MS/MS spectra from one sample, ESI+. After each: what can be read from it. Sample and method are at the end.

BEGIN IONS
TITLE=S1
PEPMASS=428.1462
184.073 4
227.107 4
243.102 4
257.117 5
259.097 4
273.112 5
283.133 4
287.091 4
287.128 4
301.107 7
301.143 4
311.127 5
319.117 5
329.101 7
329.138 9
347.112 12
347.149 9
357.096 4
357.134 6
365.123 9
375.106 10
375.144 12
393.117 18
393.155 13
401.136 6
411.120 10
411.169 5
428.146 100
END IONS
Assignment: Reads as metal adduct ion. Retention 232 s.

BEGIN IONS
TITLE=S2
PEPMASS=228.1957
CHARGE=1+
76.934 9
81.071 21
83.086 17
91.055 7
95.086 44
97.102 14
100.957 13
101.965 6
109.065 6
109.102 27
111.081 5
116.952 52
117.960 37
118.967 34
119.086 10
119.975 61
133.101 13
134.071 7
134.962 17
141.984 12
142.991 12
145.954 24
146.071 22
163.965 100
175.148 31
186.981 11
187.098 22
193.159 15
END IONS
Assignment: Best ion formula, uncertain: C13H26NO2+. Much of the strong signal is not assigned to this ion. Retention 684 s.

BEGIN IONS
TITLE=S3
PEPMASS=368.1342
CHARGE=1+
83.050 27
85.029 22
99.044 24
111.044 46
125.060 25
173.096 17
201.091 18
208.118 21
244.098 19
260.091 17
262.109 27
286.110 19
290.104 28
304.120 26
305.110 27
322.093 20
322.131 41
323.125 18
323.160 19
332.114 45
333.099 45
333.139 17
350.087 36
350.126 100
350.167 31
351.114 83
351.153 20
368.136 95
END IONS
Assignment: Best ion formula, uncertain: C17H22NO8+. Another ion of the same compound would help confirm this. Retention 132 s.

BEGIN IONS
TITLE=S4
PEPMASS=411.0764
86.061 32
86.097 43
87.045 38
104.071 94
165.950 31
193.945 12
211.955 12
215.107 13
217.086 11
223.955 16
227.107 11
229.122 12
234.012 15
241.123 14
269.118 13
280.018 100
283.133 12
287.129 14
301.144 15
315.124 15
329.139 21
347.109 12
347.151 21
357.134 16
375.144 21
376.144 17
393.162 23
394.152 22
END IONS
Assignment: Fragments with one fitting formula: 104.071 C4H10NO2+, 87.045 C4H7O2+, 86.097 C5H12N+, 86.061 C4H8NO+. Retention 264 s.

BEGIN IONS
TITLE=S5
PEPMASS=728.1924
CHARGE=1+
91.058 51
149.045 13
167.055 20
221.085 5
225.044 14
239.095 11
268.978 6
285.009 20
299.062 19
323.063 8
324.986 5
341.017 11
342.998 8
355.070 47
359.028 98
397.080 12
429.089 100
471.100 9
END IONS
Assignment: Reads as siloxane background ion. Retention 767 s.

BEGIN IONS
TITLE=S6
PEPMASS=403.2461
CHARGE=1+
81.071 83 C6H9+
93.071 48 C7H9+
95.086 52 C7H11+
105.070 54 C8H9+
107.086 52 C8H11+
109.065 42 C7H9O+
109.101 48 C8H13+
114.092 100
119.086 75 C9H11+
121.102 43 C9H13+
123.081 37 C8H11O+
131.086 42 C10H11+
131.118 92
133.101 67 C10H13+
135.081 33 C9H11O+
137.096 32 C9H13O+
145.101 51
147.117 37 C11H15+
149.096 42 C10H13O+
157.101 42
159.117 41 C12H15+
171.117 44 C13H15+
173.096 37
199.181 44
325.180 40
367.190 39
385.195 53
385.242 43
END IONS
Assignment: Best ion formula, uncertain: C24H35O5+. This scan alone may not settle the call. Retention 580 s.

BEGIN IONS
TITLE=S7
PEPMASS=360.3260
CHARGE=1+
81.070 4 C6H9+
93.070 6 C7H9+
95.086 7 C7H11+
105.070 5 C8H9+
107.086 7 C8H11+
109.065 4 C7H9O+
109.102 5 C8H13+
119.086 5 C9H11+
121.102 6 C9H13+
125.060 5
133.101 6 C10H13+
135.080 4 C9H11O+
145.102 5
147.117 4 C11H15+
149.096 4 C10H13O+
159.117 4 C12H15+
171.117 5 C13H15+
187.112 4 C13H15O+
278.248 8
279.198 9
283.169 6
297.185 10
311.164 4
325.179 11
328.157 10
342.316 9 C24H40N+
343.191 16
360.326 100 C24H42NO+ precursor
END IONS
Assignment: Best ion formula, uncertain: C24H42NO+. Retention 585 s.
Candidates for C24H41NO [M+H]+, with the chance of each: CC(CCCN)C1CCC2C3CC=C4CC(O)CCC4(C)C3CCC12C: 13% | CCCNC(C)C1CCC2C3CC=C4CC(O)CCC4(C)C3CCC12C: 8% | CCCC(C)(N)C1CCC2C3CC=C4CC(O)CCC4(C)C3CCC21C: 5% | CN(C)C(C)(C)C1CCC2C3CC=C4CC(O)CCC4(C)C3CCC21C: 5% | other: 69%

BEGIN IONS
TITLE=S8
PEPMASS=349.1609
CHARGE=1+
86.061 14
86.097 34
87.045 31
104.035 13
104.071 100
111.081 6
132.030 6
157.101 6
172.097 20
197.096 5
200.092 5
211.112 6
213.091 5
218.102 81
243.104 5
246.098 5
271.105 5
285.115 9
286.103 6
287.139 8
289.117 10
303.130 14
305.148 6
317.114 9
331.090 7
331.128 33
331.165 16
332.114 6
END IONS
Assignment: Fragments with one fitting formula: 157.101 C12H13+, 111.081 C7H11O+, 104.071 C4H10NO2+, 104.035 C3H6NO3+, 87.045 C4H7O2+, 86.097 C5H12N+, 86.061 C4H8NO+. Formula candidates: C14H25N2O8+, score 0.18. Retention 185 s.

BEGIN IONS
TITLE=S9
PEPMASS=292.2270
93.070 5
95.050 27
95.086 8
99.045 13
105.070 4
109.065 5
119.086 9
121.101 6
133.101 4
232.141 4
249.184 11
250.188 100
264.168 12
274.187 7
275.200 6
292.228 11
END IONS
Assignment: Best ion formula, uncertain: C18H30NO2+. Retention 608 s.

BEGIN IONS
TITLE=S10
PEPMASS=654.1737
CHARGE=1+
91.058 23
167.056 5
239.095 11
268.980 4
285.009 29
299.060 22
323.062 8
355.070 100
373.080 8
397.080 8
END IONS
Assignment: Reads as siloxane background ion. Retention 727 s.

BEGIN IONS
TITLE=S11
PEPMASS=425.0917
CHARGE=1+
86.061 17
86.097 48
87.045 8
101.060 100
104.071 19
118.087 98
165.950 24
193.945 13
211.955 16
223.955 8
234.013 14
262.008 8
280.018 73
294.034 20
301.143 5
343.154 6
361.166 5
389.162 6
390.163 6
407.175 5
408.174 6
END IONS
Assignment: Fragments with one fitting formula: 118.087 C5H12NO2+, 104.071 C4H10NO2+, 101.060 C5H9O2+, 87.045 C4H7O2+, 86.097 C5H12N+, 86.061 C4H8NO+. Retention 316 s.

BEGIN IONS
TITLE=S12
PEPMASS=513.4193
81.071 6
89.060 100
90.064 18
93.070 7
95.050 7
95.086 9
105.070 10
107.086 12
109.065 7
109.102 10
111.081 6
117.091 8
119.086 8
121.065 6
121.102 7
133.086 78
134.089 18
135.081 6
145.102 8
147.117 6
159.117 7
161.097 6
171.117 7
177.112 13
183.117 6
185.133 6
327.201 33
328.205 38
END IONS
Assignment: C26H58NO8+; most likely C26H54O8 as [M+NH4]+. No structure assigned. The selected precursor is its M+1 isotope peak. Retention 636 s.

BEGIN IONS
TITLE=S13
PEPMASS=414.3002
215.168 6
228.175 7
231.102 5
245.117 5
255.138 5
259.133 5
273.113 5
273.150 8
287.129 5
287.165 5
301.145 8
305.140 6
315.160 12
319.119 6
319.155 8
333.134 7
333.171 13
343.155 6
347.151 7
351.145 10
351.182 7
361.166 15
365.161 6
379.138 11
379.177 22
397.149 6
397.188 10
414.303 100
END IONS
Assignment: No confident match or formula. Retention 371 s.

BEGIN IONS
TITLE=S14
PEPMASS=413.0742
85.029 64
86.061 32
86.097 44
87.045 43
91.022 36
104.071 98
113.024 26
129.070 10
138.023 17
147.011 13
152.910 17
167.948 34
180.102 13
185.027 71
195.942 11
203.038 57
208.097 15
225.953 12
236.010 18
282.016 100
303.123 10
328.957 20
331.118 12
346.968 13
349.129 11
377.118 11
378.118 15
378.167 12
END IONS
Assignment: Fragments with one fitting formula: 129.070 C10H9+, 113.024 C5H5O3+, 104.071 C4H10NO2+, 87.045 C4H7O2+, 86.097 C5H12N+, 86.061 C4H8NO+, 85.029 C4H5O2+. Retention 263 s.

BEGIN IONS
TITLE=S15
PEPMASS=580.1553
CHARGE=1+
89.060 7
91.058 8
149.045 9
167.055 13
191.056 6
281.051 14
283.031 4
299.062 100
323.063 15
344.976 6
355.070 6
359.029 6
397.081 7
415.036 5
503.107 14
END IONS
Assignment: Fragments with one fitting formula: 149.045 C5H9O5+, 89.060 C4H9O2+. Retention 697 s.

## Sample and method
Source given for the study: environmental samples
Mass spectrometer: Q Exactive
Study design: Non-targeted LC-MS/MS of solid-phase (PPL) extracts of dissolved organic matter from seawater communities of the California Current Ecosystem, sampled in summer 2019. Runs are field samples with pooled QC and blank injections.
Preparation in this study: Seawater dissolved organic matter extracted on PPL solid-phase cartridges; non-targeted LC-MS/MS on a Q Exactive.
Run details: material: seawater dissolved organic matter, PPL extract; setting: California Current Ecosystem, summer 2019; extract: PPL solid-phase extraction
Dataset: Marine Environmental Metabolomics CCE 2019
